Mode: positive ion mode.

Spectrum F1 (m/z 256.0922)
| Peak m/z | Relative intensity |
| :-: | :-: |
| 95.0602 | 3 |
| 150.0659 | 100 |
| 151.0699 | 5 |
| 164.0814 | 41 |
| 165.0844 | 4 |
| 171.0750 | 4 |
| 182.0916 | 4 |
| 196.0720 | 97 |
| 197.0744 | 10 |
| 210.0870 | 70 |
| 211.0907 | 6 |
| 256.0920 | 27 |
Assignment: Mass differences fit CH2O2 to 210.0870, C2H4O2 to 196.0720. Main product ions: 210.0870 C9H12N3O3+, 196.0720 C8H10N3O3+, 164.0814 C8H10N3O+, 150.0659 C7H8N3O+. Best ion formula, uncertain: C10H14N3O5+. Confidence 0.65. Retention time: 0.4 min.

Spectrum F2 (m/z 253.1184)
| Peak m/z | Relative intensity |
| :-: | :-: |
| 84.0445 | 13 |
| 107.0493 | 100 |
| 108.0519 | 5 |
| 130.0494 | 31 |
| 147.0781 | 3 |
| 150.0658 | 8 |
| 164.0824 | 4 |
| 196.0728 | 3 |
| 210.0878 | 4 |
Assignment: Fragments: 130.0494 C5H8NO3+, 107.0493 C7H7O+, 84.0445 C4H6NO+. Tentatively NC(CCC(=O)NCc1ccccc1O)C(=O)O or a related isomer (C12H16N2O4, [M+H]+). Likely class: Carboxylic acids and derivatives. Confidence 0.51. Retention time: 0.4 min.
Ranked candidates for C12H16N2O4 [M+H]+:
- NC(CCC(=O)NCc1ccc(O)cc1)C(=O)O: 30%
- NC(CCC(=O)NCc1ccccc1O)C(=O)O: 7%
- not listed: 63%

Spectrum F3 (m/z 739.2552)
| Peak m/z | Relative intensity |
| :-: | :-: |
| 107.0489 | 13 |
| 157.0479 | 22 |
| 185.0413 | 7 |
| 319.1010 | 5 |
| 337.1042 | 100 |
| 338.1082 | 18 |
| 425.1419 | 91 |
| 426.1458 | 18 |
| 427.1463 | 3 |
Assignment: Tentative formulas, best first: C36H44NaO15+, score 0.22. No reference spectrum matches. Retention time: 2.1 min.

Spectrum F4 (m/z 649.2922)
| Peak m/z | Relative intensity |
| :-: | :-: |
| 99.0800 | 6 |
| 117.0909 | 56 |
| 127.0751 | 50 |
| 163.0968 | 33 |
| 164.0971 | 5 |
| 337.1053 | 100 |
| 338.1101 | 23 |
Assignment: Ion C26H49O18+, likely [2M+H]+ of C13H24O9; structure open. Another ion of the same compound would help confirm this. Confidence 0.86. Retention time: 2.2 min.

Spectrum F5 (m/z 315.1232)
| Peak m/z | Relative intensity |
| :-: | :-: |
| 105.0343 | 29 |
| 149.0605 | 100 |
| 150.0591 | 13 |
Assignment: Main product ions: 149.0605 C9H9O2+, 105.0343 C7H5O+. [M+H]+ of C18H18O5; probably Diethylene glycol dibenzoate, O=C(OCCOCCOC(=O)c1ccccc1)c1ccccc1 or a near isomer. Confidence 0.89. Retention time: 3.9 min.
Ranked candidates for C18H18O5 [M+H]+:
- Diethylene glycol dibenzoate, O=C(OCCOCCOC(=O)c1ccccc1)c1ccccc1: 42%
- not listed: 58%

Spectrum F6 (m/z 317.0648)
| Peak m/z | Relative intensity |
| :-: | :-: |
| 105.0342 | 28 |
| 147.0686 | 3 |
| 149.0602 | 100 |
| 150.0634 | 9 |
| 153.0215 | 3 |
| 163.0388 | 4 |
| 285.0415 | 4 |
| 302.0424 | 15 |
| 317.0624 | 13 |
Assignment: Assigned ions: 285.0415 C15H9O6+, 149.0602 C9H9O2+, 105.0342 C7H5O+. Best ion formula, uncertain: C16H13O7+. Confidence 0.76. Retention time: 4.0 min.

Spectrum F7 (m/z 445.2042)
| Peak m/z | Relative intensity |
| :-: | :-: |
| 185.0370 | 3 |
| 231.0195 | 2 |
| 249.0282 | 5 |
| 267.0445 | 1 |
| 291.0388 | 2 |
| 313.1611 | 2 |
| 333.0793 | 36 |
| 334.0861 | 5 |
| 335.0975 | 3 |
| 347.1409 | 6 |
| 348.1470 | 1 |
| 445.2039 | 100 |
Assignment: Assigned ions: 333.0793 C11H18NaO10+, 313.1611 C14H26NaO6+. Tentatively 1-Octen-3-yl primeveroside, C=CC(CCCCC)OC1OC(COC2OCC(O)C(O)C2O)C(O)C(O)C1O or a related isomer (C19H34O10, [M+Na]+). Confidence 0.61. Retention time: 4.3 min.
Ranked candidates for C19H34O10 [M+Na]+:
- 1-Octen-3-yl primeveroside, C=CC(CCCCC)OC1OC(COC2OCC(O)C(O)C2O)C(O)C(O)C1O: 33%
- not listed: 67%

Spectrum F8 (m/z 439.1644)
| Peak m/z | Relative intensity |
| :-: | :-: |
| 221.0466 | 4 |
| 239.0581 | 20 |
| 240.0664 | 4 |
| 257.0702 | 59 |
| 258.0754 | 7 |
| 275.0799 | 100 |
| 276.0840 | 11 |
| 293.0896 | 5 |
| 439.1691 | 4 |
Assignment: Tentative formulas, best first: C19H27N4O6S+, score 0.16. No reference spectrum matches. Retention time: 4.4 min.

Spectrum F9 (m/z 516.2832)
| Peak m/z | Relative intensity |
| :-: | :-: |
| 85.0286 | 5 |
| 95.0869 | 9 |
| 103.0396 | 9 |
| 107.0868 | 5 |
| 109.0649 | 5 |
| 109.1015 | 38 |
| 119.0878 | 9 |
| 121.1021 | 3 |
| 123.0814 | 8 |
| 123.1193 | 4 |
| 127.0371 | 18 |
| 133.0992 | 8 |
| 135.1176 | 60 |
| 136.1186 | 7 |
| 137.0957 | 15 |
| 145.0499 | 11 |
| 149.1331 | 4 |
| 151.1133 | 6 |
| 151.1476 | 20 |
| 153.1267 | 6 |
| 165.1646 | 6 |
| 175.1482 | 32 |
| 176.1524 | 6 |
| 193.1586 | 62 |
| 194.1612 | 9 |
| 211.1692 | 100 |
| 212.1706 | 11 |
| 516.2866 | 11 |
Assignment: Fragments with one fitting formula: 165.1646 C12H21+, 151.1476 C11H19+, 123.0814 C8H11O+, 109.1015 C8H13+, 103.0396 C4H7O3+. Formula: undetermined. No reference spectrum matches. Retention time: 4.4 min.

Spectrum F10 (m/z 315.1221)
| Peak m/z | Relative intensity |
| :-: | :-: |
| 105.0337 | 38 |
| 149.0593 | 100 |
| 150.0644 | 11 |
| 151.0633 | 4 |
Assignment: Fragments: 149.0593 C9H9O2+, 105.0337 C7H5O+. [M+H]+ of C18H18O5; probably Diethylene glycol dibenzoate, O=C(OCCOCCOC(=O)c1ccccc1)c1ccccc1 or a near isomer. Confidence 0.89. Retention time: 5.5 min.
Ranked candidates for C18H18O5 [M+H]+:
- Diethylene glycol dibenzoate, O=C(OCCOCCOC(=O)c1ccccc1)c1ccccc1: 42%
- not listed: 58%

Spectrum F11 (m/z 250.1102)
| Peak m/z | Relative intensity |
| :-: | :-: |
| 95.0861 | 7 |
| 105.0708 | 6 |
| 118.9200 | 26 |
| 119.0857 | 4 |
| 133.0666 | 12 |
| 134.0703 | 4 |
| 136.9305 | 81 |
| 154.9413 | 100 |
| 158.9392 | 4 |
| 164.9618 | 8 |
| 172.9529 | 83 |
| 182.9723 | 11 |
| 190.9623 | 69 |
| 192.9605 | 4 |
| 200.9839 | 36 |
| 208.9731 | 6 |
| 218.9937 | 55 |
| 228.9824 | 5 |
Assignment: Fragments with one fitting formula: 105.0708 C8H9+, 95.0861 C7H11+. Formula: undetermined. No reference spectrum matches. Retention time: 7.1 min.

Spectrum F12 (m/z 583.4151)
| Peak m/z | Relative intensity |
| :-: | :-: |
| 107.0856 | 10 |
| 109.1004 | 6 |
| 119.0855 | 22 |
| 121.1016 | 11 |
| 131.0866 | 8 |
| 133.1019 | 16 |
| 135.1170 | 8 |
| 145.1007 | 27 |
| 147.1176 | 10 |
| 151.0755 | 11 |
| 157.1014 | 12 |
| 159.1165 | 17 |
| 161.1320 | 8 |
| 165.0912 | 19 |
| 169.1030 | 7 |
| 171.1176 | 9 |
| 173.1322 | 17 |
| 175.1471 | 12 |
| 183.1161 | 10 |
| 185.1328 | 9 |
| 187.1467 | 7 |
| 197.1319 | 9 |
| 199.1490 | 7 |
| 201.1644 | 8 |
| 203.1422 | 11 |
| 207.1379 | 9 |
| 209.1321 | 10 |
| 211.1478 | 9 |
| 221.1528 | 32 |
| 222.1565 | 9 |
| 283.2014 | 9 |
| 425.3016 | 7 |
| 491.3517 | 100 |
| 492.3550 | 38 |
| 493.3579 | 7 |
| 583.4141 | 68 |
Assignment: Best ion formula, uncertain: C40H55O3+. Confidence 0.60. Retention time: 7.7 min.
Ranked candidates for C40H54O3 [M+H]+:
- Cyclodiadinoxanthin, CC(C#CC1=C(C)CC(O)CC1(C)C)=CC=CC(C)=CC=CC=C(C)C=CC=C(C)C=CC12OC(CC1(C)C)CC2(C)O: 9%
- Adonixanthin, CC(C=CC=C(C)C=CC1=C(C)CC(O)CC1(C)C)=CC=CC=C(C)C=CC=C(C)C=CC1=C(C)C(=O)C(O)CC1(C)C: 8%
- CC(C#CC1=C(C)CC(O)CC1(C)C)=CC=CC(C)=CC=CC=C(C)C=CC=C(C)C=CC(=O)C1(C)CC(O)CC1(C)C (in silico): 5%
- not listed: 78%

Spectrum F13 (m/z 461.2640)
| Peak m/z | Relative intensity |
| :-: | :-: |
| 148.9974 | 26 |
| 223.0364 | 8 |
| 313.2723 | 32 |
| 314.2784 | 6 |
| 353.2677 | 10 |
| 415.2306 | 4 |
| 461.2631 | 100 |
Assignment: Peaks explained: 313.2723 C19H37O3+, 148.9974 C2H7NaO4P+. Tentatively CCCCCCCCCCCCCCCC(=O)OCC(O)COP(=O)(O)OCC or a related isomer (C21H43O7P, [M+Na]+). Likely class: Glycerophospholipids. Confidence 0.67. Retention time: 7.9 min.
Ranked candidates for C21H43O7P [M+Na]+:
- CCCCCCCCCCCCCCCC(=O)OCC(O)COP(=O)(O)OCC: 67%
- not listed: 33%

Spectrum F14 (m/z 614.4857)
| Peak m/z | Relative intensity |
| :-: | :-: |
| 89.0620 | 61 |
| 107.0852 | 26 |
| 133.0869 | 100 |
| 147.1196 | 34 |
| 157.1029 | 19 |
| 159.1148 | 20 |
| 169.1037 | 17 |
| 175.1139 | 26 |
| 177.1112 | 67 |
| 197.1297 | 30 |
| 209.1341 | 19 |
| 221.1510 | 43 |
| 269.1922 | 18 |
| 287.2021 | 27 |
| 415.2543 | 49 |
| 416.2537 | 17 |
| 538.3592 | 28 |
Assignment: Best ion formula, uncertain: C31H68NO10+. Retention time: 8.1 min.

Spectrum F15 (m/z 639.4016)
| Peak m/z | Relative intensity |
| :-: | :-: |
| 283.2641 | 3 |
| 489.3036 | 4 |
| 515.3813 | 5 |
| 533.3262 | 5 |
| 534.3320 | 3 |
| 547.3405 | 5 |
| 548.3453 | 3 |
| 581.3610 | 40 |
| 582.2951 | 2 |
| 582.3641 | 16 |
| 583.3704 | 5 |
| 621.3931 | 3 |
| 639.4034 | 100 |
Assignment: Tentative formulas, best first: C37H55N2O7+, score 0.45. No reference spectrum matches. Retention time: 8.7 min.

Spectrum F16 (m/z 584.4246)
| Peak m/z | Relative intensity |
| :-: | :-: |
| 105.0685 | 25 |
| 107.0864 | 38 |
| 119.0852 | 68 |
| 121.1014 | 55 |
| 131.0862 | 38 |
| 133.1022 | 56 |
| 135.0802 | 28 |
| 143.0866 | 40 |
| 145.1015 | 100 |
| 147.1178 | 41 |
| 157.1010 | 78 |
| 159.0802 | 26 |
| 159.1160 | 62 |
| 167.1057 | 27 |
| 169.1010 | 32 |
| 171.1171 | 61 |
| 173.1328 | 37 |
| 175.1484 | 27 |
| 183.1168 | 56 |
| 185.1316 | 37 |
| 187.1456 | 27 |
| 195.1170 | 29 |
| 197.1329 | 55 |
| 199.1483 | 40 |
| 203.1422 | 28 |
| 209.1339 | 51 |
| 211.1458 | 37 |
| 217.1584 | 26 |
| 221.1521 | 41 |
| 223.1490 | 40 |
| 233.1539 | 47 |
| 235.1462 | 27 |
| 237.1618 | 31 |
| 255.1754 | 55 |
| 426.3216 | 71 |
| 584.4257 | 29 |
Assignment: Fragments with one fitting formula: 171.1171 C13H15+, 157.1010 C12H13+, 145.1015 C11H13+, 133.1022 C10H13+, 119.0852 C9H11+. Formula: undetermined. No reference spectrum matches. Retention time: 8.8 min.

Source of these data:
Source given for the study: food metagenome
Mass spectrometer: maXis
Material: gold bar zucchini
Setting: food
Method: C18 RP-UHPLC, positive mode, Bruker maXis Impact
Extract: ethanol
Food type: Squash_summer_yellow_raw
Study: GFOP - Food subset - Ion Identity Networking
Repository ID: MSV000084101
